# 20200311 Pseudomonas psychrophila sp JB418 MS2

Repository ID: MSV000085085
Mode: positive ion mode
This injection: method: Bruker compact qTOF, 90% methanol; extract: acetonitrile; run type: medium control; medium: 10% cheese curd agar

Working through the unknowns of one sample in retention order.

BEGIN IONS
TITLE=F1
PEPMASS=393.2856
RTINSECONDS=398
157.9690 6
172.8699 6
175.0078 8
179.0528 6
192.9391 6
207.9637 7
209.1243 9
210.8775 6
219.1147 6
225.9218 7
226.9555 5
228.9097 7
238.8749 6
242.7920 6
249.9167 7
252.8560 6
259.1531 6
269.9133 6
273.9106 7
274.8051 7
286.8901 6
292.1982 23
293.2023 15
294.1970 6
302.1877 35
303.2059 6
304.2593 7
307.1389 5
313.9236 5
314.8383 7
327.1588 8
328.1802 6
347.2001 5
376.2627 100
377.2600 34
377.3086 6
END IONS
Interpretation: The ion is C21H37N4O3+. A better scan would help confirm this.

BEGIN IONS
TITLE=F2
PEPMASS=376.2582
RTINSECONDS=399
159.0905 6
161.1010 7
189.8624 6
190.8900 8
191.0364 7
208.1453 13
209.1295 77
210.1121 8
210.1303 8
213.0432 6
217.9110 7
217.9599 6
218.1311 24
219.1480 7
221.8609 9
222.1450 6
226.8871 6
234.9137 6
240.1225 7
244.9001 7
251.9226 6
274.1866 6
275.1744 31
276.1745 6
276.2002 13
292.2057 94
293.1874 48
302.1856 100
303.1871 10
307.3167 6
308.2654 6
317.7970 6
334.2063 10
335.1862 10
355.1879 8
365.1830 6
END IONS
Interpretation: Formula candidates: C21H34N3O3+ (score 0.08, explains 63%). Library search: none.

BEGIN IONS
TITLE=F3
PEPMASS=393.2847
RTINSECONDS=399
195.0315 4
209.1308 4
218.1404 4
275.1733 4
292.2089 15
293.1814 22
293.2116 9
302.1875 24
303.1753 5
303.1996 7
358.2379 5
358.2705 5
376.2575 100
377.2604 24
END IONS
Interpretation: Tentatively CC(C)(C)C(=O)Nc1cc(NC(=O)C(C)(C)C)cc(NC(=O)C(C)(C)C)c1 (C21H33N3O3, [M+NH4]+). A better scan would help confirm this. Confidence 0.57.
Annotated peaks: m/z 275.1733 C16H23N2O2+; m/z 293.2116 C18H29O3+; m/z 302.1875 C19H26O3+•; m/z 376.2575 C21H34N3O3+ (NH3 lost)
Candidates for C21H33N3O3 [M+NH4]+, with the chance of each: CC(C)(C)C(=O)Nc1cc(NC(=O)C(C)(C)C)cc(NC(=O)C(C)(C)C)c1 (0.57); N-[3,5-bis(2-methylbutanoylamino)phenyl]-2-methylbutanamide, CCC(C)C(=O)Nc1cc(NC(=O)C(C)CC)cc(NC(=O)C(C)CC)c1 (0.04); something else (0.39)

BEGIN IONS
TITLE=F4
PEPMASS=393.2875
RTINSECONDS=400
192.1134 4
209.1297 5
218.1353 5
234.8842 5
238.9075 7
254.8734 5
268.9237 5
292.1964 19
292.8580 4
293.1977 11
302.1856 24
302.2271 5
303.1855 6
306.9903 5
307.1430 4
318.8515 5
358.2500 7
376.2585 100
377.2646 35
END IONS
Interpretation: Tentatively CC(C)(C)C(=O)Nc1cc(NC(=O)C(C)(C)C)cc(NC(=O)C(C)(C)C)c1 (C21H33N3O3, [M+NH4]+). Class: Benzene and substituted derivatives. A better scan would help confirm this. Confidence 0.56.
Annotated peaks: m/z 192.1134 C10H14N3O+; m/z 209.1297 C11H17N2O2+; m/z 293.1977 C15H25N4O2+; m/z 302.1856 C19H26O3+•; m/z 358.2500 C21H32N3O2+ (H2O + NH3 lost); m/z 376.2585 C21H34N3O3+ (NH3 lost)
Candidates for C21H33N3O3 [M+NH4]+, with the chance of each: CC(C)(C)C(=O)Nc1cc(NC(=O)C(C)(C)C)cc(NC(=O)C(C)(C)C)c1 (0.56); N-[3,5-bis(2-methylbutanoylamino)phenyl]-2-methylbutanamide, CCC(C)C(=O)Nc1cc(NC(=O)C(C)CC)cc(NC(=O)C(C)CC)c1 (0.04); something else (0.40)

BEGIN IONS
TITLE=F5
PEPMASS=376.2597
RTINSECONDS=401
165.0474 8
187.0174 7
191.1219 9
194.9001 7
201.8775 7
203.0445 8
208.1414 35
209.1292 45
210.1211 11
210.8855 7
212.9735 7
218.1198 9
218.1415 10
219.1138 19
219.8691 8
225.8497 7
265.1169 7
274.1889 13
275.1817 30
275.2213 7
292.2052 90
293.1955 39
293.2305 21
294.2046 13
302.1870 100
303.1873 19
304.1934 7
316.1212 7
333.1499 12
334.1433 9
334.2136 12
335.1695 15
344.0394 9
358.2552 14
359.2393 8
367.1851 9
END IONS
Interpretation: Losses from the precursor: C3H6 to 334.2136. Formula candidates: C21H34N3O3+ (score 0.09, explains 43%). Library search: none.

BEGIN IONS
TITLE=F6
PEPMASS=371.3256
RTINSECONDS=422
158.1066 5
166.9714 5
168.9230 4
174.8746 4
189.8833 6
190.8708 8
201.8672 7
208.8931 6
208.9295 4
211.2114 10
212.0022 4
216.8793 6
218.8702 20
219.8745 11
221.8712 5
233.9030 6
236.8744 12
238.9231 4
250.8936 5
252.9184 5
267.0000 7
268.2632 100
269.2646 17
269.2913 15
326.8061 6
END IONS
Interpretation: Best ion formula, uncertain: C21H43N2O3+. A better scan would help confirm this. Confidence 0.77.
Annotated peaks: m/z 268.2632 C17H34NO+

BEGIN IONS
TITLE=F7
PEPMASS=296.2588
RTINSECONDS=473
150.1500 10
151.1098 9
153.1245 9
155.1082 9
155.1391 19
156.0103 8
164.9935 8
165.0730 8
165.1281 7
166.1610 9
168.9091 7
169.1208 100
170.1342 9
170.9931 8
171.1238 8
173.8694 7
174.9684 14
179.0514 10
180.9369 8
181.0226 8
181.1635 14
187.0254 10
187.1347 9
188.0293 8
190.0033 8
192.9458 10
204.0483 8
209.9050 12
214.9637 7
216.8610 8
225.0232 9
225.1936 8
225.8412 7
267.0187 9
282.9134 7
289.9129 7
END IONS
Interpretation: Best ion formula, uncertain: C18H34NO2+.

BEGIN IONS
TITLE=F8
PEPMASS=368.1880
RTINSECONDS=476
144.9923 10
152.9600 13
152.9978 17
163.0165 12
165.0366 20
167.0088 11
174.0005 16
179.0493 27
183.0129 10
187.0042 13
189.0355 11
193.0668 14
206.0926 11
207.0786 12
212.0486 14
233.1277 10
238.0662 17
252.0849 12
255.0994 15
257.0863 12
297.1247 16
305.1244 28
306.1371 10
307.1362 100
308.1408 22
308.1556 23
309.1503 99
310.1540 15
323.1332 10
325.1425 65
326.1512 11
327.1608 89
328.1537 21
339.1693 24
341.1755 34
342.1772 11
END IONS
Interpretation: Best ion formula, uncertain: C22H26NO4+. A better scan would help confirm this.

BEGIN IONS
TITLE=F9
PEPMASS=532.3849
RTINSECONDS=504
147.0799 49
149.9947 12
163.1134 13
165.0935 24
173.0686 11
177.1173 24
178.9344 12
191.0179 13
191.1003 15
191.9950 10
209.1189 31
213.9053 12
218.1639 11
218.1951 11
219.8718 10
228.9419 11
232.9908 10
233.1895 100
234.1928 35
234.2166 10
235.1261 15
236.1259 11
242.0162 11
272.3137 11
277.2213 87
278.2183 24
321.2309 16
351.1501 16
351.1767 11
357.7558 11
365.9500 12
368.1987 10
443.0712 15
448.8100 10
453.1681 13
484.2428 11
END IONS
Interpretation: Best ion formula, uncertain: C28H54NO8+. Some main peaks are unassigned, so the spectrum may be mixed.

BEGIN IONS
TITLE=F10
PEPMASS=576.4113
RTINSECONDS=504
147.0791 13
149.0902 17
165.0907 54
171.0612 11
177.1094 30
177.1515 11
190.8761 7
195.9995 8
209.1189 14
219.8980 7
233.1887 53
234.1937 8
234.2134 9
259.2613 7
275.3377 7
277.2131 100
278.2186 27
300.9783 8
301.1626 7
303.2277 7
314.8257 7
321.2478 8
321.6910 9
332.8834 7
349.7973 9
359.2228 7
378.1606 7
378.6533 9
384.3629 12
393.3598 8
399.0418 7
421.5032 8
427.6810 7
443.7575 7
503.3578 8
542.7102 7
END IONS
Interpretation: Best ion formula, uncertain: C30H58NO9+.

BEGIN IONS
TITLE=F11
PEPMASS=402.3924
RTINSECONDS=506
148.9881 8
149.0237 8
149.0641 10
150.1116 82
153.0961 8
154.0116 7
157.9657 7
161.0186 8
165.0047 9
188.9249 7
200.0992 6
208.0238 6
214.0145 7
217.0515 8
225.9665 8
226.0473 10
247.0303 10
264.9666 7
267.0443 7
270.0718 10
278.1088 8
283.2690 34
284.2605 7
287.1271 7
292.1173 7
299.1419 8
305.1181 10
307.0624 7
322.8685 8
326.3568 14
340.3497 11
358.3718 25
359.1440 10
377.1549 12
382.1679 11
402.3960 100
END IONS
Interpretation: Best ion formula, uncertain: C24H52NO3+. A better scan would help confirm this.

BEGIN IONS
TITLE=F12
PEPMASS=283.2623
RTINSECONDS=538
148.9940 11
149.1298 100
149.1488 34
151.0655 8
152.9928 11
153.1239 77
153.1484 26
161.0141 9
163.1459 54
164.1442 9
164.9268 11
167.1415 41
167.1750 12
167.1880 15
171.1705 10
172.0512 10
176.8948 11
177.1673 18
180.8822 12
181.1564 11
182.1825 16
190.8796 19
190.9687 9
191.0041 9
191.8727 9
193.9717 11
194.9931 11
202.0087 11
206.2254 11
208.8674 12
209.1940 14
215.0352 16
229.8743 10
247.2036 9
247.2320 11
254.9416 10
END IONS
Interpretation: Best ion formula, uncertain: C18H35O2+. A better scan would help confirm this. Some main peaks are unassigned, so the spectrum may be mixed.

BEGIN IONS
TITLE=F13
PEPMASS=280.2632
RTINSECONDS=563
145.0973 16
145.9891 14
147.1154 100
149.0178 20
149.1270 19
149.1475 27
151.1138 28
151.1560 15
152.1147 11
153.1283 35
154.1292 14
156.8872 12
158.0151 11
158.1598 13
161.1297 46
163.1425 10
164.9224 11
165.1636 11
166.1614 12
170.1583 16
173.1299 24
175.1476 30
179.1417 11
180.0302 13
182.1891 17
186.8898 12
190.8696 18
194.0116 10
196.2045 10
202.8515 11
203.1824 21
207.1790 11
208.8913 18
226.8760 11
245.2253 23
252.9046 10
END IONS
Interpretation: The ion is C18H34NO+. Some main peaks are unassigned, so the spectrum may be mixed.

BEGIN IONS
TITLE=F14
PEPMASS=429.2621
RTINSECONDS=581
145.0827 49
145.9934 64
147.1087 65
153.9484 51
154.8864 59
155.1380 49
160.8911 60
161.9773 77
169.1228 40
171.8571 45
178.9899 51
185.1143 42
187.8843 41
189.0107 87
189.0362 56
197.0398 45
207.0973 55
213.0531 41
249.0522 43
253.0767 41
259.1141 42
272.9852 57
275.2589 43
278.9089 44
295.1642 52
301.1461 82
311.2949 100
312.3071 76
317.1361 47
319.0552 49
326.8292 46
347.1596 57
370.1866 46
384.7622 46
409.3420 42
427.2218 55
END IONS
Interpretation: Best ion formula, uncertain: C24H38NaO5+. Another ion of the same compound would help confirm this.

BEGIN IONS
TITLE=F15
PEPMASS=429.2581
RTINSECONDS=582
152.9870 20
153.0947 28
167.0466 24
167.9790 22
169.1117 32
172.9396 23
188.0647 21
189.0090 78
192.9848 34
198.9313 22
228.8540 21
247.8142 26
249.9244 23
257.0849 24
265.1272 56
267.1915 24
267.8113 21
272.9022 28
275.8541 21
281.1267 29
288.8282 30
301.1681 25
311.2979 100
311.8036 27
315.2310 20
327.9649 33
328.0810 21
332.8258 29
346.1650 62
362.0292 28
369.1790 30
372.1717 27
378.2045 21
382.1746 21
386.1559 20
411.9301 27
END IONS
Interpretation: Best ion formula, uncertain: C24H38NaO5+. Another ion of the same compound would help confirm this.

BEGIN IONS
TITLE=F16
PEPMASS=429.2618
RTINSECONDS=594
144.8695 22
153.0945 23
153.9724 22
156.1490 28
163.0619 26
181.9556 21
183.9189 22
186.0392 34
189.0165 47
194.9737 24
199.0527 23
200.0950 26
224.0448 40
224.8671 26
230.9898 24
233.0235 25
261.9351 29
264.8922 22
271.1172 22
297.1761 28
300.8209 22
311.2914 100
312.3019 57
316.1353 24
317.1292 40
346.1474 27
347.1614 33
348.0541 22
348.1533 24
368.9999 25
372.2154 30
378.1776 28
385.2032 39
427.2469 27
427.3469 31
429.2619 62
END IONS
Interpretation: Fragments with one fitting formula: 156.1490 C8H18N3+. Formula: undetermined. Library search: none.
